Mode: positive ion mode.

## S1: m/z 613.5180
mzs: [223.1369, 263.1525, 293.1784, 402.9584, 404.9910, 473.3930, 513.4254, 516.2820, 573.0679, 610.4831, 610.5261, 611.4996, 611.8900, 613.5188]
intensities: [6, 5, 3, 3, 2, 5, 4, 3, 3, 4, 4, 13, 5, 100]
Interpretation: Best ion formula, uncertain: C40H69O4+. This scan alone may not settle the call. Elutes at 864 s.

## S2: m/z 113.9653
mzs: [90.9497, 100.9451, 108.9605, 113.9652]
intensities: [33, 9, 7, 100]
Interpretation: Probably not a sample metabolite as such: iron adduct ion, FeC2H4NO+. Elutes at 888 s.

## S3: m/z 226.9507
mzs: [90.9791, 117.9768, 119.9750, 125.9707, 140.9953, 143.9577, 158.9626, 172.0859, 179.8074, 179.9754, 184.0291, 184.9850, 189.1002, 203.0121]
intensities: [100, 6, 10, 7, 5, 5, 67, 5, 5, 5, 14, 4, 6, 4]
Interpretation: Reads as inorganic or metal-containing ion. Elutes at 873 s.

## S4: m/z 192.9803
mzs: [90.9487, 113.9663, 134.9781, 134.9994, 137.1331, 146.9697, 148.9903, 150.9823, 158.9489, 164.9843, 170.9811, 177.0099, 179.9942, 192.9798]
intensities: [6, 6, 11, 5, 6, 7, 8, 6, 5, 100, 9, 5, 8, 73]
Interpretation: Reads as inorganic or metal-containing ion. Elutes at 892 s.

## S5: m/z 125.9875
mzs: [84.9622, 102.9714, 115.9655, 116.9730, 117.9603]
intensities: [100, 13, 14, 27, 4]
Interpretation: Reads as inorganic or metal-containing ion. Elutes at 885 s.

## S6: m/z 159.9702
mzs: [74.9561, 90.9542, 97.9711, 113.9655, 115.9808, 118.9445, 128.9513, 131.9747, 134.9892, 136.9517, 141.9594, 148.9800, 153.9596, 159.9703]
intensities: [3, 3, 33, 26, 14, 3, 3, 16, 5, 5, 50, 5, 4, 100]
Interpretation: Reads as inorganic or metal-containing ion. Elutes at 887 s.

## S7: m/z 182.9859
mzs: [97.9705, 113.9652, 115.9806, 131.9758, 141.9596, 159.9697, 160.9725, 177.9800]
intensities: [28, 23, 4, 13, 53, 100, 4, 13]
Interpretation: Reads as inorganic or metal-containing ion. Elutes at 889 s.

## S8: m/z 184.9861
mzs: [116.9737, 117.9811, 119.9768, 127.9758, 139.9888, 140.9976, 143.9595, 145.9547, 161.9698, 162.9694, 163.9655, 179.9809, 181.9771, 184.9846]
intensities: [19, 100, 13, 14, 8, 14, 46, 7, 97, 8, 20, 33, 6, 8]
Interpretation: Reads as inorganic or metal-containing ion. Elutes at 881 s.

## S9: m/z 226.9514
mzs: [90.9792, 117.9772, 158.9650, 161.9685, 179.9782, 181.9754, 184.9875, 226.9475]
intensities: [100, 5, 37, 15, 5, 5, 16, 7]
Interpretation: Reads as inorganic or metal-containing ion. Elutes at 875 s.

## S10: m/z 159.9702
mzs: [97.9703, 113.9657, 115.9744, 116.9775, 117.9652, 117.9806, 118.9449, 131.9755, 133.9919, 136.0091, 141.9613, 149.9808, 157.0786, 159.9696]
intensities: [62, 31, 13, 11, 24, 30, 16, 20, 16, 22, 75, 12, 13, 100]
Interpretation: Best ion formula, uncertain: C4H2NO4S+. Elutes at 885 s.

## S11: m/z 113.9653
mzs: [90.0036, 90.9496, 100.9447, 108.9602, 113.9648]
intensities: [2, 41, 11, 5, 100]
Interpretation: Probably not a sample metabolite as such: iron adduct ion, FeC2H4NO+. Elutes at 885 s.

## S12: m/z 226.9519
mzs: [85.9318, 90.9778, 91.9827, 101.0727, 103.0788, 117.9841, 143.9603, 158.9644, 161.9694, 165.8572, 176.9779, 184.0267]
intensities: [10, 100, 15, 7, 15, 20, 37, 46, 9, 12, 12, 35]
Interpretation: Reads as inorganic or metal-containing ion. Elutes at 868 s.

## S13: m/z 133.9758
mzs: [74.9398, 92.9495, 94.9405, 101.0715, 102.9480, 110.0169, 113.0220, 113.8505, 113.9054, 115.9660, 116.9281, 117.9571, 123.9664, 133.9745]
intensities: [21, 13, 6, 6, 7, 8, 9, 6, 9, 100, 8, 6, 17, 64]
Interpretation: Reads as inorganic or metal-containing ion. This scan alone may not settle the call. Elutes at 881 s.

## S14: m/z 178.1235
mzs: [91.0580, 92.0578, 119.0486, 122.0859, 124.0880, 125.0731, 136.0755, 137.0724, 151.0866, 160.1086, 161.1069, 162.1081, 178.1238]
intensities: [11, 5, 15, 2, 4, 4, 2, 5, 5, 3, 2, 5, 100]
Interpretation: The ion is C11H16NO+. This scan alone may not settle the call. Elutes at 877 s.

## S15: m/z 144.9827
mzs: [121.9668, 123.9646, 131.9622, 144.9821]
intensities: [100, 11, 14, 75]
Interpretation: Reads as inorganic or metal-containing ion. Elutes at 874 s.

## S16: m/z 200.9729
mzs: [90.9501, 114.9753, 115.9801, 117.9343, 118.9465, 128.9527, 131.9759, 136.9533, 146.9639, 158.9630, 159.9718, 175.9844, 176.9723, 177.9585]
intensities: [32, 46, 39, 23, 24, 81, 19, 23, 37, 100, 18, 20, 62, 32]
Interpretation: Reads as inorganic or metal-containing ion. Elutes at 898 s.

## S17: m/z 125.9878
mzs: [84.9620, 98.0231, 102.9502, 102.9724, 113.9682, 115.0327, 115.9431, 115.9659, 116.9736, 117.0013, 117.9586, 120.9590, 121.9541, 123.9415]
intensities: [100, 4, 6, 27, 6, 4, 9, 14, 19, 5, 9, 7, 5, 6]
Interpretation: Reads as inorganic or metal-containing ion. Elutes at 894 s.

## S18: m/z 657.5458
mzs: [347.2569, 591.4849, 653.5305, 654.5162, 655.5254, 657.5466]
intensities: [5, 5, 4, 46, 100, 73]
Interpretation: Reads as inorganic or metal-containing ion. Elutes at 864 s.

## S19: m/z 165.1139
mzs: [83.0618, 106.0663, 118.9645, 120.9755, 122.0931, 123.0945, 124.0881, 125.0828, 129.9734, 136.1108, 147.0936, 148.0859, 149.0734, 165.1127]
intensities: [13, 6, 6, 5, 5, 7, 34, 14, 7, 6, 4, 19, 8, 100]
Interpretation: Fragments with one fitting formula: 125.0828 C5H9N4+, 106.0663 C7H8N+. Elutes at 876 s.

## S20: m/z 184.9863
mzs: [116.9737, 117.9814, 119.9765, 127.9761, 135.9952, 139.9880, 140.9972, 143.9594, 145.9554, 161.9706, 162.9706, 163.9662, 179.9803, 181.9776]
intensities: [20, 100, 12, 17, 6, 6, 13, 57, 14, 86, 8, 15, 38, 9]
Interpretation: Reads as inorganic or metal-containing ion. Elutes at 883 s.

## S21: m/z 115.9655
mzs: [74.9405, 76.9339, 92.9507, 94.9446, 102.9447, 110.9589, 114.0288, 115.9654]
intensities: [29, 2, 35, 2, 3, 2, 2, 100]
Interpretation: Reads as inorganic or metal-containing ion. Elutes at 882 s.

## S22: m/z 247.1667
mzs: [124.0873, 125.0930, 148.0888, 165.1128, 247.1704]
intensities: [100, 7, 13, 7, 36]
label: ["C6H10N3+ loss of C6H9N3", null, null, null, "C12H19N6+ (precursor)"]
Interpretation: Best ion formula, uncertain: C12H19N6+. This scan alone may not settle the call. Elutes at 878 s.

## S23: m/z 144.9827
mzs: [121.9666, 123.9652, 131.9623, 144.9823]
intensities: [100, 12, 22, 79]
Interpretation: Reads as inorganic or metal-containing ion. Elutes at 873 s.

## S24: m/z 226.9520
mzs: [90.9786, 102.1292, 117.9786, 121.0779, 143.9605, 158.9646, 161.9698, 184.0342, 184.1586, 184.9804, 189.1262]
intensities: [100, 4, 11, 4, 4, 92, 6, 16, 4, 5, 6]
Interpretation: Reads as inorganic or metal-containing ion. Elutes at 876 s.

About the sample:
Species: Mus musculus
Acquired on: maXis
Extract: ethanol-water (9:1)
Material: feces
Genotype: Cd8a knockout
Health: SI, NASH, obese, CD8KO
Treatment: high-fat diet
Method: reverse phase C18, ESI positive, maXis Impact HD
Time: 11 months
Antibiotics: none
Strain: C57Bl/6
Study: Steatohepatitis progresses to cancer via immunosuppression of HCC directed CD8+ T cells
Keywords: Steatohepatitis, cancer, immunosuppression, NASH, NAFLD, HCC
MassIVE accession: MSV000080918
